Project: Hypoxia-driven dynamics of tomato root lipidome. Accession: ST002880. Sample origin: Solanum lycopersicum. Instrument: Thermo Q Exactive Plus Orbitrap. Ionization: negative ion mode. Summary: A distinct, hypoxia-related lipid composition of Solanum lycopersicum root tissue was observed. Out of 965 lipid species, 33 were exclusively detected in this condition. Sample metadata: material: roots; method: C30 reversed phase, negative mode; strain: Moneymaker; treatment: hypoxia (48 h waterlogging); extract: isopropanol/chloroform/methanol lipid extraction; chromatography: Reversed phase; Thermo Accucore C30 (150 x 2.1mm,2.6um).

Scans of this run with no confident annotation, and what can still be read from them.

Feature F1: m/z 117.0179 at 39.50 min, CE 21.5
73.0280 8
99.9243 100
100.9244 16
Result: Likely inorganic or metal-containing ion. Confidence 0.80. The spectrum may be mixed.

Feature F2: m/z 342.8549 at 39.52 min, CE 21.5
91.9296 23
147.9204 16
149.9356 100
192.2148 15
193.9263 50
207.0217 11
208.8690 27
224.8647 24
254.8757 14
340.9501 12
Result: Likely inorganic or metal-containing ion. Confidence 0.80.

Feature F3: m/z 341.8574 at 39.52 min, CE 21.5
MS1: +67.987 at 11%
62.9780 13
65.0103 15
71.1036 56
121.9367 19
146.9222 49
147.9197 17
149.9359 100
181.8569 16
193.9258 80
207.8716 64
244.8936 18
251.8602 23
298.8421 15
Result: Likely inorganic or metal-containing ion. Confidence 0.80.

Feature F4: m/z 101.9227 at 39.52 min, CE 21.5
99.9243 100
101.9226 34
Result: Likely inorganic or metal-containing ion. This scan alone may not settle the call. Confidence 0.78. The spectrum may be mixed.

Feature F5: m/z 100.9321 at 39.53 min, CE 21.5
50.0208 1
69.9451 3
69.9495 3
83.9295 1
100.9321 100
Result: Likely inorganic or metal-containing ion. This scan alone may not settle the call. Confidence 0.78.

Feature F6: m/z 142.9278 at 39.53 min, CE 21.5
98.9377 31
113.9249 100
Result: Likely inorganic or metal-containing ion. This scan alone may not settle the call. Confidence 0.78.

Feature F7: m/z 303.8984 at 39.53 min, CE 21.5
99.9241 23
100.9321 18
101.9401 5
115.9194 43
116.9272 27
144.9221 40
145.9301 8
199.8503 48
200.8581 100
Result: Likely inorganic or metal-containing ion. Confidence 0.80.

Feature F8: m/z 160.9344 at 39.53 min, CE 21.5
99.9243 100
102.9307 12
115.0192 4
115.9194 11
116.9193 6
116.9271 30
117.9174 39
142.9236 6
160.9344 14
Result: Likely inorganic or metal-containing ion. Confidence 0.80. The spectrum may be mixed.

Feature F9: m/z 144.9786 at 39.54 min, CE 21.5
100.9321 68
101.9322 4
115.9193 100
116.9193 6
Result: Likely inorganic or metal-containing ion. Confidence 0.80. The spectrum may be mixed.

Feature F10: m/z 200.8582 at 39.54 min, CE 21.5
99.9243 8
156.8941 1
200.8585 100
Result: Likely inorganic or metal-containing ion. This scan alone may not settle the call. Confidence 0.78.

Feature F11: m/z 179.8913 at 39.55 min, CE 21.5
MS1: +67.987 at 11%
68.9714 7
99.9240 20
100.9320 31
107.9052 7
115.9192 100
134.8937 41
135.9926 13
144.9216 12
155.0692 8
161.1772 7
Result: Likely inorganic or metal-containing ion. Confidence 0.80.

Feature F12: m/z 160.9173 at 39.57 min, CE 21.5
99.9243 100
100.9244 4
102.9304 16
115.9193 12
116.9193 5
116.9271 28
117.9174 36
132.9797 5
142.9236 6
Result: Likely inorganic or metal-containing ion. Confidence 0.80. The spectrum may be mixed.

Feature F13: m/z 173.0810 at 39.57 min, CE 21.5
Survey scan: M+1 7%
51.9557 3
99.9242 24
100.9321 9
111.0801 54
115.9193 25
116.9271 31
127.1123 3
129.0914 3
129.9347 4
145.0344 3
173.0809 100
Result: Likely inorganic or metal-containing ion. Confidence 0.80.

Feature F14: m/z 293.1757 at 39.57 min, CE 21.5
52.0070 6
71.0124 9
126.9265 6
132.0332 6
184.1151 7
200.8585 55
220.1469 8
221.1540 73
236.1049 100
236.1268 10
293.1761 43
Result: C17H25O4-; most likely C17H26O4 as [M-H]-. No structure assigned. This scan alone may not settle the call. Confidence 0.79. The spectrum may be mixed.

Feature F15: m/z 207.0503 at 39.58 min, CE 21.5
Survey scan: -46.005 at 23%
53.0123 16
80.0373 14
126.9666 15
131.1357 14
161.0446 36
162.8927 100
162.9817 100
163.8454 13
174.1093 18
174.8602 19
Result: Likely inorganic or metal-containing ion. Confidence 0.80.

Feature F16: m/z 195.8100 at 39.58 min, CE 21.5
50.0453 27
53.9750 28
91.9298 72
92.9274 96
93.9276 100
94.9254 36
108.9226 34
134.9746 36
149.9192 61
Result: Likely inorganic or metal-containing ion. Confidence 0.80. The spectrum may be mixed.

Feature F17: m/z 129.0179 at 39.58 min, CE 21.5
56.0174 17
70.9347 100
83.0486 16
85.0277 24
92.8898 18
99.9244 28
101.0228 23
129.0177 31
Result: Likely inorganic or metal-containing ion. Confidence 0.80. The spectrum may be mixed.

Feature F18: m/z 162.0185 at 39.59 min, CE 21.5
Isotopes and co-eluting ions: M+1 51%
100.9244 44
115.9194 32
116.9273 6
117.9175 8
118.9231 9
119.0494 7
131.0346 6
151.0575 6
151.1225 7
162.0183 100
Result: Likely inorganic or metal-containing ion. Confidence 0.80.

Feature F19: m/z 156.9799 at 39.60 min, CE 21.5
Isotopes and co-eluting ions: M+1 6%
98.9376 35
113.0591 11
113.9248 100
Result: Likely inorganic or metal-containing ion. Confidence 0.80.
